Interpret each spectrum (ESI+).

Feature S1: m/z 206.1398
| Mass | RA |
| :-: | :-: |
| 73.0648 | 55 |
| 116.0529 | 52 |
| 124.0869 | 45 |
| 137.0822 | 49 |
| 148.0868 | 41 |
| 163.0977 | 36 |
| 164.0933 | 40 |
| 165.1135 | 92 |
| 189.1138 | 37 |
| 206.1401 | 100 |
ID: Tentative composition C10H16N5+. A better scan would help confirm this. Estimated probability 0.86. It comes off at 10.9 min.
Assigned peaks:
  m/z 206.1401 C10H16N5+ precursor
  m/z 189.1138 C10H13N4+
  m/z 165.1135 C8H13N4+
  m/z 164.0933 C7H10N5+
  m/z 163.0977 C8H11N4+
  m/z 148.0868 C8H10N3+
  m/z 137.0822 C6H9N4+
  m/z 124.0869 C6H10N3+

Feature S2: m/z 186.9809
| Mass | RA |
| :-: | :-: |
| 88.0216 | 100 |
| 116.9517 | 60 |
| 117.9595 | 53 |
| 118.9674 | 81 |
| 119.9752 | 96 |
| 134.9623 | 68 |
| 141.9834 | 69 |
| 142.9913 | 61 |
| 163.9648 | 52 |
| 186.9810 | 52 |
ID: Likely inorganic or metal-containing ion. A better scan would help confirm this. Estimated probability 0.78. It comes off at 10.6 min.

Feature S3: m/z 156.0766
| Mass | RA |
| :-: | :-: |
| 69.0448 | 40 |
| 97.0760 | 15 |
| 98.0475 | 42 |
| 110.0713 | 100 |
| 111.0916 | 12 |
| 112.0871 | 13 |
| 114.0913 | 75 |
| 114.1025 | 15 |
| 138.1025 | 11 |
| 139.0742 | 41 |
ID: Tentatively histidine, NC(Cc1c[nH]cn1)C(=O)O (C6H9N3O2, [M+H]+). Estimated probability 0.56. It comes off at 10.6 min.
Assigned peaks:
  m/z 139.0742 C6H9N3O+•
  m/z 112.0871 C5H10N3+
  m/z 110.0713 C5H8N3+
  m/z 97.0760 C5H9N2+
  m/z 69.0448 C3H5N2+
Chance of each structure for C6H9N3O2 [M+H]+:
  histidine, NC(Cc1c[nH]cn1)C(=O)O 0.56
  something else 0.44

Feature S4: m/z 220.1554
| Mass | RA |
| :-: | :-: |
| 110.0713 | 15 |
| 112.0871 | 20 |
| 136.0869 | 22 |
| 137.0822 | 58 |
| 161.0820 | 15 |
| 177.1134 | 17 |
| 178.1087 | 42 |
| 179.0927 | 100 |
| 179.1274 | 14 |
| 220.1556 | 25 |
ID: Tentative composition C11H18N5+. Estimated probability 0.52. It comes off at 10.2 min.
Assigned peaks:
  m/z 220.1556 C11H18N5+ precursor
  m/z 178.1087 C8H12N5+
  m/z 161.0820 C8H9N4+
  m/z 137.0822 C6H9N4+
  m/z 136.0869 C7H10N3+
  m/z 112.0871 C5H10N3+
  m/z 110.0713 C5H8N3+

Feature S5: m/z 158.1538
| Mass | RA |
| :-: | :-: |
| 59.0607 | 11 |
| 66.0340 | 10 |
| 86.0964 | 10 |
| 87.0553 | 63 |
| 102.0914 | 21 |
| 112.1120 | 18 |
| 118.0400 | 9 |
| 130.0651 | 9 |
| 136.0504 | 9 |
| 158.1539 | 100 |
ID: Ion C9H20NO+, likely [M+H]+ of C9H19NO; structure open. It comes off at 10.5 min.

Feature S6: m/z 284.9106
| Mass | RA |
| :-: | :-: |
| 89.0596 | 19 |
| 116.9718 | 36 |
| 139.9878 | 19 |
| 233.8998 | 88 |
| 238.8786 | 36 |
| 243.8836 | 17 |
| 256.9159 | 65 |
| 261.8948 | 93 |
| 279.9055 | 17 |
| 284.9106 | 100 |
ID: Likely inorganic or metal-containing ion. Estimated probability 0.80. It comes off at 10.7 min.

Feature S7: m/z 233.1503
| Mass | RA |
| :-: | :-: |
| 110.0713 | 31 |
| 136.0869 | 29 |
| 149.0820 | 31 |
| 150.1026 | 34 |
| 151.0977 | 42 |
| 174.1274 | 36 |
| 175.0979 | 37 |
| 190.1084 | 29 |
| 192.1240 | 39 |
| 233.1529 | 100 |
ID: Small ions: 174.1274 C12H16N+, 151.0977 C7H11N4+, 150.1026 C8H12N3+, 149.0820 C7H9N4+, 136.0869 C7H10N3+, 110.0713 C5H8N3+. Possible markers: 110.0713 (histidine immonium). Tentative formulas, best first: C11H17N6+ (score 0.41, explains 85%). It comes off at 11.0 min.

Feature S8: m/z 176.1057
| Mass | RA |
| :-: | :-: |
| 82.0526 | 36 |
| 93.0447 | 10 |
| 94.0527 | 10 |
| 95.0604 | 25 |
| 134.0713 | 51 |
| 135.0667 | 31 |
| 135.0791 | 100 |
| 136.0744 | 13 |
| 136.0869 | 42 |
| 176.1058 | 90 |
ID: Small ions: 136.0869 C7H10N3+, 135.0667 C6H7N4+, 134.0713 C7H8N3+. It comes off at 10.9 min.

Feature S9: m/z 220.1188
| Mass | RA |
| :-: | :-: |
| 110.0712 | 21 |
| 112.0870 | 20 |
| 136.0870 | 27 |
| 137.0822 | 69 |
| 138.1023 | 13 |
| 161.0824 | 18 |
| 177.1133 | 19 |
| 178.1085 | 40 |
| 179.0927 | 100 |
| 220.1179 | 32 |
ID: Tentative composition C10H14N5O+. Estimated probability 0.69. It comes off at 10.9 min.
Assigned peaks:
  m/z 220.1179 C10H14N5O+ precursor
  m/z 179.0927 C8H11N4O+
  m/z 178.1085 C8H12N5+
  m/z 161.0824 C8H9N4+
  m/z 138.1023 C7H12N3+
  m/z 137.0822 C6H9N4+
  m/z 136.0870 C7H10N3+
  m/z 112.0870 C5H10N3+
  m/z 110.0712 C5H8N3+

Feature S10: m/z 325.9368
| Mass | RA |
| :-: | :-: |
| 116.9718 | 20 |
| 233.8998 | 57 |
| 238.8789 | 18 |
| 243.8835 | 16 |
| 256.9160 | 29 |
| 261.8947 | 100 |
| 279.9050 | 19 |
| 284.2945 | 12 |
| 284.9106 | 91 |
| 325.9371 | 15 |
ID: Likely inorganic or metal-containing ion. Estimated probability 0.80. It comes off at 10.3 min.

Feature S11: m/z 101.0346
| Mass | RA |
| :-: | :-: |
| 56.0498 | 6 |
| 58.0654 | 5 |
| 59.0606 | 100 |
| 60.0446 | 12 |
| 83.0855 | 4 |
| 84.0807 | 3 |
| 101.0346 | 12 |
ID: Ion C3H5N2O2+, likely [M+H]+ of C3H4N2O2; structure open. Much of the strong signal is not assigned to this ion. It comes off at 11.0 min.

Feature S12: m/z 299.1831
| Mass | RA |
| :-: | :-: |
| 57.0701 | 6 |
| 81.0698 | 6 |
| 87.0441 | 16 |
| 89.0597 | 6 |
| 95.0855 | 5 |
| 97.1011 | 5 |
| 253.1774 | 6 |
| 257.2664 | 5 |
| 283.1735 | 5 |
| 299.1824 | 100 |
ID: Tentative composition C14H28NaO5+. This ion alone may not settle the call. Estimated probability 0.72. It comes off at 10.8 min.
Assigned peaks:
  m/z 299.1824 C14H28NaO5+ precursor
  m/z 253.1774 C13H26NaO3+
  m/z 97.1011 C7H13+
  m/z 95.0855 C7H11+
  m/z 89.0597 C4H9O2+
  m/z 87.0441 C4H7O2+
  m/z 81.0698 C6H9+
  m/z 57.0701 C4H9+

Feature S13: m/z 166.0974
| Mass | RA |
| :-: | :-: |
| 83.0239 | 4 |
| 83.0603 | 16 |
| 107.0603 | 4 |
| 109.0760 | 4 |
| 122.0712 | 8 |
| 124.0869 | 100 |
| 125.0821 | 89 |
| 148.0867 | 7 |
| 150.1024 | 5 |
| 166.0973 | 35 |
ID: Ion C8H12N3O+, likely [M+H]+ of C8H11N3O; structure open. Estimated probability 0.88. It comes off at 10.3 min.
Assigned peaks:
  m/z 166.0973 C8H12N3O+ precursor
  m/z 148.0867 C8H10N3+
  m/z 124.0869 C6H10N3+
  m/z 122.0712 C6H8N3+
  m/z 109.0760 C6H9N2+
  m/z 83.0603 C4H7N2+
Chance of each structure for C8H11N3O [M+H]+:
  N-(2,5-dimethylpyrimidin-4-yl)acetamide, CC(=O)Nc1nc(C)ncc1C (in silico) 0.09
  CC(=O)Nc1cnc(C)nc1C (in silico) 0.04
  CC(=O)Nc1nc(C)cnc1C (in silico) 0.04
  something else 0.83

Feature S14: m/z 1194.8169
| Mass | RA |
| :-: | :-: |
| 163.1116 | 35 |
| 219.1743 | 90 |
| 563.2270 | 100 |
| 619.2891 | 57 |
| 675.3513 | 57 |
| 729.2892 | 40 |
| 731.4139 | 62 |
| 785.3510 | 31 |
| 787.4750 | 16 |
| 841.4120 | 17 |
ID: Tentative composition C73H112NO12+. Estimated probability 0.69. It comes off at 10.6 min.
Assigned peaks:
  m/z 787.4750 C48H67O9+
  m/z 785.3510 C45H53O12+
  m/z 731.4139 C44H59O9+
  m/z 729.2892 C41H45O12+
  m/z 675.3513 C40H51O9+
  m/z 219.1743 C15H23O+
  m/z 163.1116 C11H15O+

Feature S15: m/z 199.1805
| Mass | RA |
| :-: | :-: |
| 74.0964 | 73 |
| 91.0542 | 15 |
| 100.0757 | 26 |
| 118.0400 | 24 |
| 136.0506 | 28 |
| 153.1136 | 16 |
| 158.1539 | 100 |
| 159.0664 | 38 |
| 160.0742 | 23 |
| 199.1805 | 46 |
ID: Composition C11H23N2O+; not identified further. A better scan would help confirm this. Estimated probability 0.97. It comes off at 10.4 min.
Assigned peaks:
  m/z 199.1805 C11H23N2O+ precursor
  m/z 158.1539 C9H20NO+
  m/z 100.0757 C5H10NO+
  m/z 91.0542 C7H7+
  m/z 74.0964 C4H12N+

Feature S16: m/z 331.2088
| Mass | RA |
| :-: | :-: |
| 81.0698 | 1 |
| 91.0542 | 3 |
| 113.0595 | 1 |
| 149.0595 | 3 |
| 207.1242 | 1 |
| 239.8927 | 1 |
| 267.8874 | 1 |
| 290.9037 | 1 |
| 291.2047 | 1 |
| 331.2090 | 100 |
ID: Tentative composition C13H27N6O4+. The call may need more than this one scan. Estimated probability 0.61. It comes off at 10.8 min.
Assigned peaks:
  m/z 331.2090 C13H27N6O4+ precursor
  m/z 207.1242 C10H15N4O+
  m/z 149.0595 C9H9O2+
  m/z 113.0595 C6H9O2+
  m/z 91.0542 C7H7+
  m/z 81.0698 C6H9+

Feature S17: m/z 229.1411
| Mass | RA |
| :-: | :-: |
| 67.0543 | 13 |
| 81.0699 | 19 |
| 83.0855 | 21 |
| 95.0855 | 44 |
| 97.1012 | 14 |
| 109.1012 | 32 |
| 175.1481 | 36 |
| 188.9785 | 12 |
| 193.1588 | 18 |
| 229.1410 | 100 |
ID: Unassigned. It comes off at 10.8 min.

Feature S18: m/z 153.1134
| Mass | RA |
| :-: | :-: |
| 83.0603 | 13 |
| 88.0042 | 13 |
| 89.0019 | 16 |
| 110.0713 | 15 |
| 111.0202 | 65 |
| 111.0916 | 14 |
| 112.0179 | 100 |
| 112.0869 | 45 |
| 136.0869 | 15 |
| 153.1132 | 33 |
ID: Composition C7H13N4+; not identified further. Much of the strong signal is not assigned to this ion. It comes off at 10.8 min.

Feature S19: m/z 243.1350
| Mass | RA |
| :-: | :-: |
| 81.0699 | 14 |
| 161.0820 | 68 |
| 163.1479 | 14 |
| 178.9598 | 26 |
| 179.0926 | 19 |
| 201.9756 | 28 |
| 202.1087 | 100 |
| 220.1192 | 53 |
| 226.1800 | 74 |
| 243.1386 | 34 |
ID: Composition C12H15N6+; not identified further. This ion alone may not settle the call. It comes off at 10.4 min.

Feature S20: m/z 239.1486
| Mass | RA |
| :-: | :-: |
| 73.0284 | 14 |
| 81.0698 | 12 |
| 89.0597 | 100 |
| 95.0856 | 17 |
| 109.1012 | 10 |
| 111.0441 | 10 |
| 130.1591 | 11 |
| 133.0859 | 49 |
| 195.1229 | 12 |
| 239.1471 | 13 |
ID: Ion C10H23O6+, likely [M+H]+ of C10H22O6; structure open. Estimated probability 0.81. It comes off at 10.5 min.
Assigned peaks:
  m/z 239.1471 C10H23O6+ precursor
  m/z 195.1229 C8H19O5+
  m/z 133.0859 C6H13O3+
  m/z 111.0441 C6H7O2+
  m/z 109.1012 C8H13+
  m/z 95.0856 C7H11+
  m/z 89.0597 C4H9O2+
  m/z 81.0698 C6H9+
  m/z 73.0284 C3H5O2+
Chance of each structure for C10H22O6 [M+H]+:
  pentaethylene glycol, OCCOCCOCCOCCOCCO 0.42
  something else 0.58

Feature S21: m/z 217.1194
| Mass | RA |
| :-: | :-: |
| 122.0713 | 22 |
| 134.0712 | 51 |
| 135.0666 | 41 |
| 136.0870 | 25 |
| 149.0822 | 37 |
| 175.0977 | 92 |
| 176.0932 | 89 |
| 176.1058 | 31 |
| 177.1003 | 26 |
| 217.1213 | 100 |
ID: Tentative composition C10H13N6+. Estimated probability 0.74. It comes off at 10.9 min.
Assigned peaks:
  m/z 217.1213 C10H13N6+ precursor
  m/z 177.1003 C8H11N5+•
  m/z 176.1058 C9H12N4+•
  m/z 176.0932 C8H10N5+
  m/z 175.0977 C9H11N4+
  m/z 149.0822 C7H9N4+
  m/z 136.0870 C7H10N3+
  m/z 135.0666 C6H7N4+
  m/z 134.0712 C7H8N3+
  m/z 122.0713 C6H8N3+

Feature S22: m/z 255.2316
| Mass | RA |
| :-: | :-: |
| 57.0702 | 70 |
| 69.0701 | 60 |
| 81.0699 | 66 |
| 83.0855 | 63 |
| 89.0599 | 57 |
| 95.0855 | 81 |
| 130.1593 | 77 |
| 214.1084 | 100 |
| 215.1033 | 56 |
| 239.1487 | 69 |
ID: Ion C16H31O2+, likely [M+H]+ of C16H30O2; structure open. Estimated probability 0.74. It comes off at 10.5 min.
Assigned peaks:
  m/z 95.0855 C7H11+
  m/z 83.0855 C6H11+
  m/z 81.0699 C6H9+
  m/z 69.0701 C5H9+
  m/z 57.0702 C4H9+

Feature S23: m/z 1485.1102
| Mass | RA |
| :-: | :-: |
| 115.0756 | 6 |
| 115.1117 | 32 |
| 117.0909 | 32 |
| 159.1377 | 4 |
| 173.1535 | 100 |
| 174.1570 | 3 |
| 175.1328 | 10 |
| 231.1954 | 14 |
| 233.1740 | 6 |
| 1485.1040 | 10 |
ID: Small ions: 173.1535 C10H21O2+, 117.0909 C6H13O2+, 115.1117 C7H15O+, 115.0756 C6H11O2+. It comes off at 10.8 min.

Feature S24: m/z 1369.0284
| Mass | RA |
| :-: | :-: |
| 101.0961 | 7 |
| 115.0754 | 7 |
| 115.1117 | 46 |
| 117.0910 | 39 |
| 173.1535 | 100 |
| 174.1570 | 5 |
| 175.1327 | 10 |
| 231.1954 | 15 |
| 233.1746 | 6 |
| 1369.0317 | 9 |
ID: Small ions: 173.1535 C10H21O2+, 117.0910 C6H13O2+, 115.1117 C7H15O+, 115.0754 C6H11O2+, 101.0961 C6H13O+. It comes off at 10.2 min.

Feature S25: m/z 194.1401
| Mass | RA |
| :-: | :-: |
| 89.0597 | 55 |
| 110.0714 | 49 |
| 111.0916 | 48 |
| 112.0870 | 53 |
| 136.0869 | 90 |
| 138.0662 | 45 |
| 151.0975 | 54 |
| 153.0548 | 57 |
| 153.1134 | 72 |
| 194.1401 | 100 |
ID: Tentative composition C9H16N5+. Estimated probability 0.81. It comes off at 10.7 min.
Assigned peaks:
  m/z 194.1401 C9H16N5+ precursor
  m/z 153.1134 C7H13N4+
  m/z 151.0975 C7H11N4+
  m/z 136.0869 C7H10N3+
  m/z 112.0870 C5H10N3+
  m/z 111.0916 C6H11N2+
  m/z 110.0714 C5H8N3+

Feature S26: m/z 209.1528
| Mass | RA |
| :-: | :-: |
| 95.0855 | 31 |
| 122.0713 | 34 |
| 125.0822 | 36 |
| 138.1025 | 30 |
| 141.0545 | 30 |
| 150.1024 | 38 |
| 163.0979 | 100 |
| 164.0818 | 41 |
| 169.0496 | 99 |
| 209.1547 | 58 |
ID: Small ions: 163.0979 C8H11N4+, 150.1024 C8H12N3+, 138.1025 C7H12N3+, 125.0822 C5H9N4+, 122.0713 C6H8N3+, 95.0855 C7H11+. It comes off at 10.8 min.

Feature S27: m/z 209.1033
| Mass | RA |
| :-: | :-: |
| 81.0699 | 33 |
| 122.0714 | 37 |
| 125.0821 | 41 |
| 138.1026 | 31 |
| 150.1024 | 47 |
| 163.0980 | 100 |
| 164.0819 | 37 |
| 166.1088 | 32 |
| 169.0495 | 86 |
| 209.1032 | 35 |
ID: Tentative composition C9H13N4O2+. A better scan would help confirm this. Estimated probability 0.76. It comes off at 10.7 min.
Assigned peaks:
  m/z 209.1032 C9H13N4O2+ precursor
  m/z 164.0819 C8H10N3O+
  m/z 163.0980 C8H11N4+
  m/z 150.1024 C8H12N3+
  m/z 138.1026 C7H12N3+
  m/z 125.0821 C5H9N4+
  m/z 122.0714 C6H8N3+
  m/z 81.0699 C6H9+

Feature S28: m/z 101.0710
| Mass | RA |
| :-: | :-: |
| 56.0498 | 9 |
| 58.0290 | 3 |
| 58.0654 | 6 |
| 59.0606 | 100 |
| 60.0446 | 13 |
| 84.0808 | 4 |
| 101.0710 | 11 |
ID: Ion C4H9N2O+, likely [M+H]+ of C4H8N2O; structure open. Estimated probability 0.80. It comes off at 10.7 min.
Assigned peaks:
  m/z 101.0710 C4H9N2O+ precursor
  m/z 60.0446 C2H6NO+
  m/z 59.0606 C2H7N2+
  m/z 58.0654 C3H8N+
  m/z 56.0498 C3H6N+

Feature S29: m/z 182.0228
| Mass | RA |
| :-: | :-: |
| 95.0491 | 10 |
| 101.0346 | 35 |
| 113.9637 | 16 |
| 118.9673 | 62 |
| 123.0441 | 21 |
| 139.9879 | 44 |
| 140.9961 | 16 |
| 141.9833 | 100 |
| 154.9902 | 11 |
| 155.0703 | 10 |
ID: Small ions: 101.0346 C3H5N2O2+. It comes off at 10.5 min.

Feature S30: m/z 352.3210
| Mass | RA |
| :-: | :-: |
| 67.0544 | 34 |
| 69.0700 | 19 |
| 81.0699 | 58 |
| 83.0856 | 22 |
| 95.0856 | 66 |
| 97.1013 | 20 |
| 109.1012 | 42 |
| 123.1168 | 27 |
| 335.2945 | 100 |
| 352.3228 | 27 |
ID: Tentatively the lipid FA 22:3 (C22H38O2, [M+NH4]+). Estimated probability 0.50. It comes off at 10.7 min.
Assigned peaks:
  m/z 352.3228 C22H42NO2+ precursor
  m/z 335.2945 C22H39O2+
  m/z 123.1168 C9H15+
  m/z 109.1012 C8H13+
  m/z 97.1013 C7H13+
  m/z 95.0856 C7H11+
  m/z 83.0856 C6H11+
  m/z 81.0699 C6H9+
  m/z 69.0700 C5H9+
  m/z 67.0544 C5H7+

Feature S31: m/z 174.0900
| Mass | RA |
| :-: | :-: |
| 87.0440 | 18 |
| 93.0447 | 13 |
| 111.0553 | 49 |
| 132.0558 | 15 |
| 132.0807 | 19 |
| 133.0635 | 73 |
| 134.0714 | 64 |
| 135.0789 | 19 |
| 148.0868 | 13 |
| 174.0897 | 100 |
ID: Small ions: 134.0714 C7H8N3+, 132.0807 C9H10N+, 132.0558 C7H6N3+. It comes off at 10.3 min.

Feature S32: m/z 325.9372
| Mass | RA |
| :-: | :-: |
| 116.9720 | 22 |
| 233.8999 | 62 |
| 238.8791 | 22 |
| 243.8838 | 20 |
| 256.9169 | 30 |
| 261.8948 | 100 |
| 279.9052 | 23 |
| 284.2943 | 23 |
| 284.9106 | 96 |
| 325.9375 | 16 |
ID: Likely inorganic or metal-containing ion. Estimated probability 0.80. It comes off at 10.9 min.

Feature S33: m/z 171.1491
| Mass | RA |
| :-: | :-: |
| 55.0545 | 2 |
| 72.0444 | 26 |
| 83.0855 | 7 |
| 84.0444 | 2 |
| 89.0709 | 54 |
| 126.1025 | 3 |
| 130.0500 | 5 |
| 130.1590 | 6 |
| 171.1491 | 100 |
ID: Ion C9H19N2O+, likely [M+H]+ of C9H18N2O; structure open. Estimated probability 0.90. It comes off at 10.7 min.
Assigned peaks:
  m/z 171.1491 C9H19N2O+ precursor
  m/z 89.0709 C3H9N2O+
  m/z 84.0444 C4H6NO+
  m/z 83.0855 C6H11+
  m/z 72.0444 C3H6NO+
Chance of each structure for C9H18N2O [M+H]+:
  3-Cyclohexyl-1,1-dimethylurea, CN(C)C(=O)NC1CCCCC1 0.25
  something else 0.75

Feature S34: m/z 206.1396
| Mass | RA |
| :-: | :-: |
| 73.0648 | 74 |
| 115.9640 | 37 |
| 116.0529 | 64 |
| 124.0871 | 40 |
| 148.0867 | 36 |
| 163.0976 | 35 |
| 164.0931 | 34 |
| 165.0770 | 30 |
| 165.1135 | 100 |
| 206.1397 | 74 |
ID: Composition C10H16N5+; not identified further. A better scan would help confirm this. Estimated probability 0.92. It comes off at 10.3 min.
Assigned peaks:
  m/z 206.1397 C10H16N5+ precursor
  m/z 165.1135 C8H13N4+
  m/z 164.0931 C7H10N5+
  m/z 163.0976 C8H11N4+
  m/z 148.0867 C8H10N3+
  m/z 124.0871 C6H10N3+

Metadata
Source given for the study: built environment
Acquired on: Q Exactive
Preparation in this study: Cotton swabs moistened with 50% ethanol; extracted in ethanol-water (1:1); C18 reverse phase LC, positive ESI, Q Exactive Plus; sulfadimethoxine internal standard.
Sample metadata: extract: 50% ethanol; method: C18 positive ESI Q Exactive Plus; material: wood surface swab; surface location: Male Statue; setting: teaching building
Project: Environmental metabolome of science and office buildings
